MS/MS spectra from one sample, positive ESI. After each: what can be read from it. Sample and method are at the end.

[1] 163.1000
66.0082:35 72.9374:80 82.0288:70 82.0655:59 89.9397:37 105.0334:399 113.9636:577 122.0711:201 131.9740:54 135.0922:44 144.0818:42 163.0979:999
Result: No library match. Formula: undetermined. Fragments with one fitting formula: 135.0922 C8H11N2+, 82.0655 C5H8N+. RT = 9.5 min

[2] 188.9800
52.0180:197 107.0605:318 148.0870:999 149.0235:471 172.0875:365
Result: Likely siloxane background ion. This scan alone may not settle the call. RT = 9.5 min

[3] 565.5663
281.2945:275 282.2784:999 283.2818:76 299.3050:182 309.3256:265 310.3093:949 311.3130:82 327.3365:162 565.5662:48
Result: [M+H]+ of C36H72N2O2; probably N-[2-(hexadecanoylamino)ethyl]octadecanamide, CCCCCCCCCCCCCCCCCC(=O)NCCNC(=O)CCCCCCCCCCCCCCC or a near isomer. RT = 9.5 min.
Candidates for C36H72N2O2 [M+H]+, with the chance of each: N-[2-(hexadecanoylamino)ethyl]octadecanamide, CCCCCCCCCCCCCCCCCC(=O)NCCNC(=O)CCCCCCCCCCCCCCC, p=73%; other, p=27%
Annotated peaks: 565.5662 C36H73N2O2+ precursor; 327.3365 C20H43N2O+; 310.3093 C20H40NO+; 309.3256 C20H41N2+; 299.3050 C18H39N2O+; 282.2784 C18H36NO+; 281.2945 C18H37N2+

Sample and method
Organism or sample type: Mus musculus
Mass spectrometer: Q Exactive
Preparation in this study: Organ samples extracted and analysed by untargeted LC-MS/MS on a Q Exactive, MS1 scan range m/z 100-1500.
Sample: material: trachea; sex: female
Dataset: ABX 3D Mouse Plates 22-28
